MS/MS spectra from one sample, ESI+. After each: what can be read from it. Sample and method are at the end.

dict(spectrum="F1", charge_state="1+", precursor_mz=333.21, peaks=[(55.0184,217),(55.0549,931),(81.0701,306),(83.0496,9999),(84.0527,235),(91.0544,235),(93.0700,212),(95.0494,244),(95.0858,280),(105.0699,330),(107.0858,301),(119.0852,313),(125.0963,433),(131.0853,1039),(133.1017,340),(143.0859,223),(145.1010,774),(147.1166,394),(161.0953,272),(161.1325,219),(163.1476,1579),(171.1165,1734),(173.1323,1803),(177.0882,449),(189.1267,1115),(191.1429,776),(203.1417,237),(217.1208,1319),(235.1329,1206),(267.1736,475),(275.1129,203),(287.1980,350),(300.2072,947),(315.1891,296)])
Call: Fragments with one fitting formula: 173.1323 C13H17+, 171.1165 C13H15+, 145.1010 C11H13+, 131.0853 C10H11+, 83.0496 C5H7O+, 55.0549 C4H7+. Formula: undetermined. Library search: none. It comes off at 4.0 min.

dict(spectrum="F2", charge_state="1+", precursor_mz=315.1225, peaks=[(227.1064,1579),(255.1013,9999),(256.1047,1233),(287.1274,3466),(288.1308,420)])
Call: Formula: undetermined. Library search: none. It comes off at 4.1 min.

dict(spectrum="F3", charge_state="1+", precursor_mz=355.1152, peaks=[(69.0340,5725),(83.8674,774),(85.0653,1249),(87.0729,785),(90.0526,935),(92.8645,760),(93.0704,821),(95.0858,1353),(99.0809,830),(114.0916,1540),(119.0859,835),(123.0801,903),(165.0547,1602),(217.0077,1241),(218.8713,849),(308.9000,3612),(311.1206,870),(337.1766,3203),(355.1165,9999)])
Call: Fragments with one fitting formula: 119.0859 C9H11+, 114.0916 C6H12NO+, 99.0809 C6H11O+, 95.0858 C7H11+, 93.0704 C7H9+, 85.0653 C5H9O+, 69.0340 C4H5O+. Formula: undetermined. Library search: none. It comes off at 4.1 min.

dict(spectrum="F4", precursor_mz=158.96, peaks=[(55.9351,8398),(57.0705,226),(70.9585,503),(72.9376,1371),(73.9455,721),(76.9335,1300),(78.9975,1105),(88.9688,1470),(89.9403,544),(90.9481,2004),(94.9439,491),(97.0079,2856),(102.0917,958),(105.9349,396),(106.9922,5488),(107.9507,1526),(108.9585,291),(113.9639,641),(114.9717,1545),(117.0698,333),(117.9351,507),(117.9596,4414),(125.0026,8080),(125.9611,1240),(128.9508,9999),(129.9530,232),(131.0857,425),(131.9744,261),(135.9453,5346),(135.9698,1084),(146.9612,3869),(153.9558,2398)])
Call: Likely inorganic or metal-containing ion. It comes off at 4.1 min.

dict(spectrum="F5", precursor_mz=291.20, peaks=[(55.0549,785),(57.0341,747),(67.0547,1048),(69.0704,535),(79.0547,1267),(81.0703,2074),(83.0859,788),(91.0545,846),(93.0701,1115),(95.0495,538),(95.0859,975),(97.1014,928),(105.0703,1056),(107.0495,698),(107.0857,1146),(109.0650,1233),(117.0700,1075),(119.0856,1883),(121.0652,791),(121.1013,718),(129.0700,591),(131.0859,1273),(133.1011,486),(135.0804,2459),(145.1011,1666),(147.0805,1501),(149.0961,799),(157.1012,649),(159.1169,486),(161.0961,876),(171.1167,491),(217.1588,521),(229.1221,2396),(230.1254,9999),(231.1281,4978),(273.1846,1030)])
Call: Fragments with one fitting formula: 97.1014 C7H13+, 91.0545 C7H7+, 83.0859 C6H11+, 81.0703 C6H9+, 79.0547 C6H7+, 69.0704 C5H9+, 67.0547 C5H7+, 57.0341 C3H5O+, 55.0549 C4H7+. Formula: undetermined. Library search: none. It comes off at 4.1 min.

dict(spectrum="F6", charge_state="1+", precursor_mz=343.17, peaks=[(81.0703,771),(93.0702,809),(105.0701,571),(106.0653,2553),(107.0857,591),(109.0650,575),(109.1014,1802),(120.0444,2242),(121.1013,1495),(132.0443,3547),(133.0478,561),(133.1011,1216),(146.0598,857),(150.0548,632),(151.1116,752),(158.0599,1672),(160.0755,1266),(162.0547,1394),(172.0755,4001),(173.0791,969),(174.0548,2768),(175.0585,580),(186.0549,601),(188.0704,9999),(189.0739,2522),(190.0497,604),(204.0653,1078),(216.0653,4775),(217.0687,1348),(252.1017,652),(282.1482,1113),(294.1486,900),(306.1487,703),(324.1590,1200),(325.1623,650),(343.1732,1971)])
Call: Fragments with one fitting formula: 133.1011 C10H13+, 109.1014 C8H13+, 109.0650 C7H9O+, 107.0857 C8H11+, 106.0653 C7H8N+, 105.0701 C8H9+, 93.0702 C7H9+, 81.0703 C6H9+. Formula: undetermined. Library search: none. It comes off at 4.1 min.

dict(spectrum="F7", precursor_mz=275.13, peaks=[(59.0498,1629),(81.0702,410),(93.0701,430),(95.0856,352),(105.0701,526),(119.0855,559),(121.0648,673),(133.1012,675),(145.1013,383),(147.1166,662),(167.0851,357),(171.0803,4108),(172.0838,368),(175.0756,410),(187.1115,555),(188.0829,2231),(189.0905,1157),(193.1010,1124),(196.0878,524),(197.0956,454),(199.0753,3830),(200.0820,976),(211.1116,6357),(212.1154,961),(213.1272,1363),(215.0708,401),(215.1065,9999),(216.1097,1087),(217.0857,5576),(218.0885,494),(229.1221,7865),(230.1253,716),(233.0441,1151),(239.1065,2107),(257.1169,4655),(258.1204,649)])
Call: Likely calcium adduct ion: CaC13H24O2Na+. It comes off at 4.1 min.

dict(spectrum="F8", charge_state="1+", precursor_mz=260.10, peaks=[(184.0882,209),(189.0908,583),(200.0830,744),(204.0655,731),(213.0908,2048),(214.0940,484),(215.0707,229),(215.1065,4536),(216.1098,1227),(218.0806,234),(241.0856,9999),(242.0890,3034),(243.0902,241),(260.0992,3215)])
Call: Likely formula C15H14O4 ([M+H]+, ion C15H15O4+). The selected precursor is its M+1 isotope peak. It comes off at 4.1 min.

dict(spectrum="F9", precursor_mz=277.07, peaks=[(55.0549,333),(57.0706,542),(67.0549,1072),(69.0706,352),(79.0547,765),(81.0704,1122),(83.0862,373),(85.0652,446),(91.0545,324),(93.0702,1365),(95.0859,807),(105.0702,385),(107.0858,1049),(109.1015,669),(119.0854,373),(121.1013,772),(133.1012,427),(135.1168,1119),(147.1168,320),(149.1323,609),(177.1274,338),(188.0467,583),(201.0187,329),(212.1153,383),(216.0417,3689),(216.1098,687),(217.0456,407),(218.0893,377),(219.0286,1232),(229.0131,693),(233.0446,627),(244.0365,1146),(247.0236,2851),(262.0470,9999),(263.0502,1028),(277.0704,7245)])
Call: Fragments with one fitting formula: 109.1015 C8H13+, 107.0858 C8H11+, 95.0859 C7H11+, 93.0702 C7H9+, 81.0704 C6H9+, 79.0547 C6H7+, 67.0549 C5H7+, 57.0706 C4H9+. Formula: undetermined. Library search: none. It comes off at 4.1 min.

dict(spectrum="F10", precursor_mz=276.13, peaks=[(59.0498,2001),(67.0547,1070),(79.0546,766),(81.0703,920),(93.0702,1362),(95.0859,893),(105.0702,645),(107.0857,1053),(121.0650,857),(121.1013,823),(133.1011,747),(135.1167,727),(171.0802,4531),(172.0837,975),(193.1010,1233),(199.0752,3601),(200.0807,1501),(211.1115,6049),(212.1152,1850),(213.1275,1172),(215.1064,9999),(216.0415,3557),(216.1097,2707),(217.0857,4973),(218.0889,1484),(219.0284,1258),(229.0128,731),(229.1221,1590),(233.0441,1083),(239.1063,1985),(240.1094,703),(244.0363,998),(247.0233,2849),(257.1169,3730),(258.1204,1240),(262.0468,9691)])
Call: Likely calcium adduct ion: CaC11H26NO2S+. It comes off at 4.2 min.

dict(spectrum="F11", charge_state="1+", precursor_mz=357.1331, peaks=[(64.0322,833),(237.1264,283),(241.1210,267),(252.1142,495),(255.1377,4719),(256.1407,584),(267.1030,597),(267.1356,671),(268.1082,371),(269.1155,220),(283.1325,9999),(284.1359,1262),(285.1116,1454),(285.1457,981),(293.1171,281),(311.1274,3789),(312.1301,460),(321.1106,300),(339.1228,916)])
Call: Formula: undetermined. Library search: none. It comes off at 4.2 min.

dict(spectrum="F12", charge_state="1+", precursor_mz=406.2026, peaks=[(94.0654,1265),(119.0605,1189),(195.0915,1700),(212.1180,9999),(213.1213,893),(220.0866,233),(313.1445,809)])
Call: Fragments with one fitting formula: 119.0605 C7H7N2+, 94.0654 C6H8N+. Formula: undetermined. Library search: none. It comes off at 4.2 min.

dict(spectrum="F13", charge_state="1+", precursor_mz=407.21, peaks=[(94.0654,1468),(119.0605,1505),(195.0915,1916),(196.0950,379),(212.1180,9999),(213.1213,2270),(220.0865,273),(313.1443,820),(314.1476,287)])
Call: Fragments with one fitting formula: 119.0605 C7H7N2+, 94.0654 C6H8N+. Formula: undetermined. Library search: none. It comes off at 4.2 min.

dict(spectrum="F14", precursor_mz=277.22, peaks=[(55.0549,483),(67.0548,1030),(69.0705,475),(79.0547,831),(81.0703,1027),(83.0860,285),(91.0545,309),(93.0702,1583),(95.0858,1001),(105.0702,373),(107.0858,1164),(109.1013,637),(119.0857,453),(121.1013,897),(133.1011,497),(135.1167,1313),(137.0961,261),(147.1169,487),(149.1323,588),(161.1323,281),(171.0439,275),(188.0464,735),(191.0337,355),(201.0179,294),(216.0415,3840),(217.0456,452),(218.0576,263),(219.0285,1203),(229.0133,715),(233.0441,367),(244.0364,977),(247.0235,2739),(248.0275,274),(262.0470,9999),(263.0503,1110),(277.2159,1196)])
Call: Fragments with one fitting formula: 67.0548 C5H7+. Formula: undetermined. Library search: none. It comes off at 4.2 min.

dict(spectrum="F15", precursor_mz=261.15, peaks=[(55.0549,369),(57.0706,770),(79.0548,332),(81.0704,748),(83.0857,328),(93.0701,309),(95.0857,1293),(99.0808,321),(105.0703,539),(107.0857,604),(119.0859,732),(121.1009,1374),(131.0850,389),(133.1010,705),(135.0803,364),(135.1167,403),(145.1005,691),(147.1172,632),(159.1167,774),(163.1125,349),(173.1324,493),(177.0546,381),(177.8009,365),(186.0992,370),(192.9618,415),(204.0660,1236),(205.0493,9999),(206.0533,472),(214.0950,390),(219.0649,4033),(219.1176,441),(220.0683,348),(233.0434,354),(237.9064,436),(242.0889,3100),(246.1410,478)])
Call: Fragments with one fitting formula: 159.1167 C12H15+, 147.1172 C11H15+, 133.1010 C10H13+, 119.0859 C9H11+, 107.0857 C8H11+, 105.0703 C8H9+, 95.0857 C7H11+, 81.0704 C6H9+, 57.0706 C4H9+. Formula: undetermined. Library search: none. It comes off at 4.2 min.

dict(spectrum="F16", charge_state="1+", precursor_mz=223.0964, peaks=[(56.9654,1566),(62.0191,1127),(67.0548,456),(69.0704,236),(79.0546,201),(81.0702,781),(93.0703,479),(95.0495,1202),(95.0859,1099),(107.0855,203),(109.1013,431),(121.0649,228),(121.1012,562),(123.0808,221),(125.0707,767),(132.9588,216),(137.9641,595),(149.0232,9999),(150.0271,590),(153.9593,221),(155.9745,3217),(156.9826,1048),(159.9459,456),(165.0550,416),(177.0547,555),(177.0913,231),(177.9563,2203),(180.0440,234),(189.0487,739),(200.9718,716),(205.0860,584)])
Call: Fragments with one fitting formula: 95.0859 C7H11+, 95.0495 C6H7O+, 81.0702 C6H9+. Formula: undetermined. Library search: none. It comes off at 4.2 min.

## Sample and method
Source: Euphorbiaceae
Acquired on: Q-Exactive Plus
Preparation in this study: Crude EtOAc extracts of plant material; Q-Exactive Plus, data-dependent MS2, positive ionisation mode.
Method: Q-Exactive Plus, ddMS2, positive mode
Extract: ethyl acetate
Setting: New Caledonia
Material: plant crude extract
Dataset: New Caledonian Euphorbiaceae part1
Repository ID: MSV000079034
